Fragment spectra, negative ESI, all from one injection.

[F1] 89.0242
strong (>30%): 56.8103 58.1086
The ion is C3H5O3-. May be an in-source fragment. Much of the strong signal is not assigned to this ion. Elutes at 19.7 min. CE 35.

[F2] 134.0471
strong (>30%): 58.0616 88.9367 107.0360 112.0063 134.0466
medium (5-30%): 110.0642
Tentative composition C5H4N5-. Elutes at 19.6 min. CE 35.

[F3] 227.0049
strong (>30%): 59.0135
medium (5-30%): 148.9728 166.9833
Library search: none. Formula candidates: C6H11O5S2-, score 0.30. Precursor loses C2H4O2 to 166.9833. Elutes at 19.6 min. CE 35.

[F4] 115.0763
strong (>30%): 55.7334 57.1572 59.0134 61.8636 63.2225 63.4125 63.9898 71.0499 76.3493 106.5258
Tentative composition C6H11O2-. Much of the strong signal is not assigned to this ion. The spectrum may be mixed. Elutes at 19.6 min. CE 35.

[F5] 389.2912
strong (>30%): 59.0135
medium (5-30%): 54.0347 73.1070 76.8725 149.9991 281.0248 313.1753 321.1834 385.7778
Tentative composition C21H41O6-. (p = 0.73). Elutes at 19.8 min. CE 35.
Assigned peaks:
- m/z 59.0135 C2H3O2-

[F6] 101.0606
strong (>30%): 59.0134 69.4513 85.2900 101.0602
Ion C5H9O2-, likely [M-H]- of C5H10O2; structure open. This scan alone may not settle the call. (p = 0.83). Elutes at 19.8 min. CE 35.
Assigned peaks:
- m/z 101.0602 precursor
- m/z 59.0134 C2H3O2- (C3H6 lost)

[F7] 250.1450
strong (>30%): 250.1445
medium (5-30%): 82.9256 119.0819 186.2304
Tentative composition C14H20NO3-. Elutes at 19.8 min. CE 35.

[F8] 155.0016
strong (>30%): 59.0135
Tentative composition C3H7O5S-. This spectrum alone may not be enough to confirm it. (p = 0.82). Elutes at 19.6 min. CE 35.
Structure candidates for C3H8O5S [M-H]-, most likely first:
- 0.45 LLQ, O=S(=O)(O)CC(O)CO
- 0.03 2,2-dihydroxypropane-1-sulfonic acid, CC(O)(O)CS(=O)(=O)O
- 0.52 none of these
Assigned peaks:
- m/z 59.0135 C2H3O2- (CH4O3S lost)

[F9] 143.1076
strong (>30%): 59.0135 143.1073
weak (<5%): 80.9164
Ion C8H15O2-, likely [M-H]- of C8H16O2; structure open. (p = 0.76). Elutes at 19.8 min. CE 35.
Structure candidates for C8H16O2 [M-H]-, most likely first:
- 0.25 Hexyl acetate, CCCCCCOC(C)=O
- 0.75 none of these
Assigned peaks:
- m/z 143.1073 precursor
- m/z 59.0135 C2H3O2- (C6H12 lost)

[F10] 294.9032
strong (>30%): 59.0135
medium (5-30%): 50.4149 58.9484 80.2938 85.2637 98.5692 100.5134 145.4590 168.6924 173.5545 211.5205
Probably not a sample metabolite as such: salt cluster ion, C4H6O8ClK2-. This scan alone may not settle the call. (p = 0.94). Elutes at 19.6 min. CE 35.

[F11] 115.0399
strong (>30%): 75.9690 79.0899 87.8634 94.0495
The ion is C5H7O3-. This scan alone may not settle the call. Much of the strong signal is not assigned to this ion. The spectrum may be mixed. Elutes at 19.7 min. CE 35.

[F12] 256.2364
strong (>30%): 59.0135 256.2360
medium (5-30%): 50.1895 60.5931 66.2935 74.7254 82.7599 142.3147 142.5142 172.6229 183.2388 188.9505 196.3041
Ion C16H31O2-, likely [M-H]- of C16H32O2; structure open. What was isolated is the M+1 isotope of that ion. (p = 0.74). Elutes at 19.7 min. CE 35.

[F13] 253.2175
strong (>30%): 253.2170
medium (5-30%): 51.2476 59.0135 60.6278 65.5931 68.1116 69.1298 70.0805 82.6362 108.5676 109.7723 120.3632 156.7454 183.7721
Tentative composition C16H29O2-. This scan alone may not settle the call. Elutes at 19.6 min. CE 35.

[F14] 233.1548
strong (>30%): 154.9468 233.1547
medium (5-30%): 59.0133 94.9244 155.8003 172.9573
The ion is C15H21O2-. May be an in-source fragment. Much of the strong signal is not assigned to this ion. Elutes at 19.6 min. CE 35.

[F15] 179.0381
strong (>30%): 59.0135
Ion C6H11O4S-, likely [M-H]- of C6H12O4S; structure open. This scan alone may not settle the call. (p = 0.84). Elutes at 19.6 min. CE 35.
Assigned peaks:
- m/z 59.0135 C2H3O2-

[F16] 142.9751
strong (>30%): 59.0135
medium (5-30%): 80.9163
Tentative composition C2H4ClO5-. Another ion of the same compound would help confirm this. (p = 0.81) The spectrum may be mixed. Elutes at 19.6 min. CE 35.

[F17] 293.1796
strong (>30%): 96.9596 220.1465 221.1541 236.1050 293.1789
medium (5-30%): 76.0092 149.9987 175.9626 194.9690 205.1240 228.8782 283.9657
The ion is C14H29O4S-. The spectrum may be mixed. Elutes at 19.5 min. CE 35.

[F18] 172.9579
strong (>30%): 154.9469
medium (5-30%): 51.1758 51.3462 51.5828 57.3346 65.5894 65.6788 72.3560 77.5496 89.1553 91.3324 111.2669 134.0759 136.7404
Reads as inorganic or metal-containing ion. This scan alone may not settle the call. (p = 0.78). Elutes at 19.5 min. CE 35.

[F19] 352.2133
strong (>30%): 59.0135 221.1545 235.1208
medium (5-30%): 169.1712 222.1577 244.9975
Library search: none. Formula candidates: C19H30NO5-, score 0.87. The first would be C19H31NO5 as [M-H]-. Assuming C19H30NO5-: assigned ions: 221.1545 C14H21O2-, 59.0135 C2H3O2-. Elutes at 19.6 min. CE 35.

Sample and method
Organism: Vibrio cholerae
Mass spectrometer: Thermo Fusion Orbitrap
Run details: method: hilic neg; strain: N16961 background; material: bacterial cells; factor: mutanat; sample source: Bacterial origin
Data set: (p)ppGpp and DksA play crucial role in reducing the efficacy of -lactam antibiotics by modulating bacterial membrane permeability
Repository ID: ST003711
